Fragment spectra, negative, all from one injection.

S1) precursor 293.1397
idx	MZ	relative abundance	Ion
1	69.9868	33
2	163.0046	98
3	191.0719	95	C11H11O3-
4	193.1604	146	C13H21O-
5	220.1473	41	C14H20O2-•
6	221.1552	60	C14H21O2-
7	236.1055	66	C13H16O4-•
8	237.0769	45	C12H13O5-
9	249.1863	111
10	293.1395	999	C16H21O5- precursor
Interpretation: Tentative composition C16H21O5-. Retention time: 151 s. Energy setting: 30.

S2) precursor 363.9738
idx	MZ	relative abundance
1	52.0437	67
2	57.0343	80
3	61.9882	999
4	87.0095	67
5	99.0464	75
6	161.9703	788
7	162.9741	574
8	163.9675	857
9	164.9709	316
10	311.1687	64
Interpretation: Small ions: 87.0095 C3H3O3-, 57.0343 C3H5O-. Retention time: 162 s. Energy setting: 30.

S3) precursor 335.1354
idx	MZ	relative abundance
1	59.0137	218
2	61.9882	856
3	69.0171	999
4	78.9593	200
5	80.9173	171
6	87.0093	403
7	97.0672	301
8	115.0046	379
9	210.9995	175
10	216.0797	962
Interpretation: Tentative composition C14H23O9-. Another ion of the same compound would help confirm this. Retention time: 147 s. Energy setting: 30.

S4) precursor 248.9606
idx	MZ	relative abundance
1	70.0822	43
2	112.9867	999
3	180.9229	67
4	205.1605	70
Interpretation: Reads as inorganic or metal-containing ion. Retention time: 143 s. Energy setting: 30.

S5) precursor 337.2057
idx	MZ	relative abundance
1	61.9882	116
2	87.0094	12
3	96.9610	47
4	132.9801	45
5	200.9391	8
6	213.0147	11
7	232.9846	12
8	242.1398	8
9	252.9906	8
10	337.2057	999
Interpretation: Small ions: 87.0094 C3H3O3-. Retention time: 253 s. Energy setting: 30.

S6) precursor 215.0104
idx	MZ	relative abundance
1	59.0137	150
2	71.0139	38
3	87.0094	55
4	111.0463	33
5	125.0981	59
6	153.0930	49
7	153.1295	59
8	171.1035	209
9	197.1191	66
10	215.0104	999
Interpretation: Small ions: 87.0094 C3H3O3-, 71.0139 C3H3O2-, 59.0137 C2H3O2-. The spectrum may be mixed. Retention time: 213 s. Energy setting: 30.

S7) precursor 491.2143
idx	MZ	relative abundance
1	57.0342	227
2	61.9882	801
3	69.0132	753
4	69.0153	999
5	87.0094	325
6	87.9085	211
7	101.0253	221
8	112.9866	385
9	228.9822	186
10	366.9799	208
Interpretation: Small ions: 87.0094 C3H3O3-, 57.0342 C3H5O-. Retention time: 147 s. Energy setting: 30.

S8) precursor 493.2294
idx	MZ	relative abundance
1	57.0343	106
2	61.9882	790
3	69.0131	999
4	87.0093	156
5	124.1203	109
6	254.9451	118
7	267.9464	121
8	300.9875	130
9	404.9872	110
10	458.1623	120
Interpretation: Small ions: 87.0093 C3H3O3-, 57.0343 C3H5O-. Retention time: 188 s. Energy setting: 30.

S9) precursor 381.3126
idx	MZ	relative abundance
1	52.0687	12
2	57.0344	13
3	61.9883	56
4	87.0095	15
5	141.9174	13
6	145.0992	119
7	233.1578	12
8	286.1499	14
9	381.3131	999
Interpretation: Small ions: 87.0095 C3H3O3-, 57.0344 C3H5O-. Retention time: 209 s. Energy setting: 30.

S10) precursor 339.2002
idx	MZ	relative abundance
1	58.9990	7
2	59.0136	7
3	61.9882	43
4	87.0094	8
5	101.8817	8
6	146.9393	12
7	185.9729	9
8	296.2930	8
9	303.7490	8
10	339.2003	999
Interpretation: Small ions: 87.0094 C3H3O3-, 59.0136 C2H3O2-. Retention time: 231 s. Energy setting: 30.

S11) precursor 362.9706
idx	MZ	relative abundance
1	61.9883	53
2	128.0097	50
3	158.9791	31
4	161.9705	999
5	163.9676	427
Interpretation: Reads as inorganic or metal-containing ion. Retention time: 167 s. Energy setting: 30.

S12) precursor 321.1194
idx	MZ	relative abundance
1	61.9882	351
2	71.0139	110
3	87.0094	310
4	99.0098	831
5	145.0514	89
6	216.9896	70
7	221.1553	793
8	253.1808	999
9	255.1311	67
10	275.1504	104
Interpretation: Tentative composition C13H21O9-. Another ion of the same compound would help confirm this. Much of the strong signal is not assigned to this ion. The spectrum may be mixed. Retention time: 152 s. Energy setting: 30.

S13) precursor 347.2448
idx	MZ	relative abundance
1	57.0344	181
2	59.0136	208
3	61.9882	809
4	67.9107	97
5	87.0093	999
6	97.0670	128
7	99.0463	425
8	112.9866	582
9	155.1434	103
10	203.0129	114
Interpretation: Small ions: 87.0093 C3H3O3-, 59.0136 C2H3O2-, 57.0344 C3H5O-. The spectrum may be mixed. Retention time: 271 s. Energy setting: 30.

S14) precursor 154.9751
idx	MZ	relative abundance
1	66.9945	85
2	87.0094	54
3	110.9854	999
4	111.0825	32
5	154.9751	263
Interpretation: Losses from the precursor: CO2 to 110.9854. Small ions: 87.0094 C3H3O3-. Ranked ion formulas (unconfirmed): C3H4ClO5- (59% of fragment height). Retention time: 158 s. Energy setting: 30.

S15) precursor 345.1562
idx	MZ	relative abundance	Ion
1	57.0343	250	C3H5O-
2	59.0137	277	C2H3O2-
3	61.9883	245
4	87.0094	999	C3H3O3-
5	99.0098	119	C4H3O3-
6	112.9867	127
7	113.0619	122
8	143.0722	88	C7H11O3-
9	280.9835	401
10	345.1554	546	C16H25O8- precursor
Interpretation: Tentative composition C16H25O8-. Another ion of the same compound would help confirm this. The spectrum may be mixed. Retention time: 133 s. Energy setting: 30.

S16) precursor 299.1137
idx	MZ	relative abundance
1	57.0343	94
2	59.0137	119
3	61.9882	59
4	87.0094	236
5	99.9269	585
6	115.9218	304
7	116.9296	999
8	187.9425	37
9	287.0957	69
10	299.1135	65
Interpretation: Tentative composition C14H19O7-. The spectrum may be mixed. Retention time: 253 s. Energy setting: 30.

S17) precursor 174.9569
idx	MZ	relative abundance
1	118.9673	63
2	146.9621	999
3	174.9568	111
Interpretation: Reads as inorganic or metal-containing ion. Retention time: 238 s. Energy setting: 30.

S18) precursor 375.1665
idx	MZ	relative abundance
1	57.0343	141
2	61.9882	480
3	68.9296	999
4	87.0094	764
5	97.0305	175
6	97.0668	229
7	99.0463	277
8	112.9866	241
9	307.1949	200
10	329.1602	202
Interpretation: Tentative composition C17H27O9-. Retention time: 255 s. Energy setting: 30.

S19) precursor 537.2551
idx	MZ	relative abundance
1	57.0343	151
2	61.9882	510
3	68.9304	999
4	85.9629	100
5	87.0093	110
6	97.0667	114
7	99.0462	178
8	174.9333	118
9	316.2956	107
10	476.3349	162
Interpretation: Small ions: 87.0093 C3H3O3-, 57.0343 C3H5O-. Retention time: 245 s. Energy setting: 30.

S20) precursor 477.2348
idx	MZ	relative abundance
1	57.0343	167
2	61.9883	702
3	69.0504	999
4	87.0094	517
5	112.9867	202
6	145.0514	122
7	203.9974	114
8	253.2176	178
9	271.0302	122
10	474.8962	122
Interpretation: Small ions: 87.0094 C3H3O3-, 57.0343 C3H5O-. Retention time: 197 s. Energy setting: 30.

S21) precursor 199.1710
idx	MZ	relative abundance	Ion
1	57.0343	15	C3H5O-
2	59.0136	14	C2H3O2-
3	110.9441	20
4	111.0825	43	C7H11O-
5	131.0357	13
6	137.0981	29	C9H13O-
7	155.0724	25
8	155.1087	319	C9H15O2-
9	156.1118	23
10	199.1710	999	C12H23O2- precursor
Interpretation: Tentative composition C12H23O2-. This spectrum alone may not be enough to confirm it. Retention time: 244 s. Energy setting: 30.

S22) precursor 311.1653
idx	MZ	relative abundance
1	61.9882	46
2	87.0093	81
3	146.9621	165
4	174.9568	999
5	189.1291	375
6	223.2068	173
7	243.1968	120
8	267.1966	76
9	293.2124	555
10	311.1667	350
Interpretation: Tentative composition C20H23O3-. Much of the strong signal is not assigned to this ion. The spectrum may be mixed. Retention time: 146 s. Energy setting: 30.

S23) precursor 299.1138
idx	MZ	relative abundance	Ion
1	57.0344	179	C3H5O-
2	59.0136	507	C2H3O2-
3	68.8848	999
4	87.0094	931	C3H3O3-
5	97.0669	398	C6H9O-
6	99.0462	177	C5H7O2-
7	113.0617	218	C6H9O2-
8	184.9510	376
9	187.9425	429
10	299.1142	370	C14H19O7- precursor
Interpretation: Tentative composition C14H19O7-. Retention time: 201 s. Energy setting: 30.

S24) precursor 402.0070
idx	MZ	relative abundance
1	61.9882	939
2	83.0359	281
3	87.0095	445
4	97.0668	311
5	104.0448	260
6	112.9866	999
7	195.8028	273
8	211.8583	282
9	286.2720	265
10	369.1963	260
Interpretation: Small ions: 87.0095 C3H3O3-. Retention time: 133 s. Energy setting: 30.

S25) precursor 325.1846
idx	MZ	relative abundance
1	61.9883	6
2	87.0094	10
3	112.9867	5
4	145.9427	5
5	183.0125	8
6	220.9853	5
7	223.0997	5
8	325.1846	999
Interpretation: Tentative composition C18H29O3S-. This spectrum alone may not be enough to confirm it. Retention time: 191 s. Energy setting: 30.

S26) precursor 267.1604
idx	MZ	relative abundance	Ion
1	68.9974	52	C3HO2-
2	68.9994	88
3	223.1708	999	C14H23O2-
4	267.1607	164	C15H23O4- precursor
Interpretation: Tentative composition C15H23O4-. A better scan would help confirm this. Retention time: 137 s. Energy setting: 30.

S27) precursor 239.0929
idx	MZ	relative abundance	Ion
1	57.0343	283	C3H5O-
2	59.0136	182	C2H3O2-
3	87.0094	189	C3H3O3-
4	102.9577	316
5	111.0461	215	C6H7O2-
6	151.1136	284	C10H15O-
7	154.0645	310	C8H10O3-•
8	195.1396	999
9	223.0287	273
10	239.0926	383	C12H15O5- precursor
Interpretation: Tentative composition C12H15O5-. Retention time: 219 s. Energy setting: 30.

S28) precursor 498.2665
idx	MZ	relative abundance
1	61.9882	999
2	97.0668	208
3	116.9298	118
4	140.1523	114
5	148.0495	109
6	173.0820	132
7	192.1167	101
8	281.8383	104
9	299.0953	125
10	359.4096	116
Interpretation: Ranked ion formulas (unconfirmed): C32H36NO4- (45% of fragment height); C20H40N3O11- (45% of fragment height). Retention time: 248 s. Energy setting: 30.

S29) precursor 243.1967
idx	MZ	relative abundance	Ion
1	59.0137	78	C2H3O2-
2	87.0094	51	C3H3O3-
3	99.0462	48	C5H7O2-
4	125.0981	126	C8H13O-
5	129.0566	43	C6H9O3-
6	146.9621	200
7	174.9568	351
8	199.1709	277	C12H23O2-
9	225.1501	108
10	243.1966	999	C14H27O3- precursor
Interpretation: Tentative composition C14H27O3-. The spectrum may be mixed. Retention time: 143 s. Energy setting: 30.

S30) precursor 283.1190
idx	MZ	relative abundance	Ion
1	57.0344	727	C3H5O-
2	59.0136	658	C2H3O2-
3	61.9883	707
4	81.0349	400	C5H5O-
5	83.0507	999	C5H7O-
6	99.0461	711	C5H7O2-
7	215.0927	510	C10H15O5-
8	239.1659	489
9	239.2020	460
10	265.1807	518
Interpretation: Tentative composition C14H19O6-. This spectrum alone may not be enough to confirm it. The spectrum may be mixed. Retention time: 248 s. Energy setting: 30.

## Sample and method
Source: Homo sapiens
Mass spectrometer: Thermo Q Exactive Orbitrap
Extract: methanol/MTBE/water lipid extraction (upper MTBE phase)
Material: pancreatic cancer cells
Strain: MiaPaCa-2
Run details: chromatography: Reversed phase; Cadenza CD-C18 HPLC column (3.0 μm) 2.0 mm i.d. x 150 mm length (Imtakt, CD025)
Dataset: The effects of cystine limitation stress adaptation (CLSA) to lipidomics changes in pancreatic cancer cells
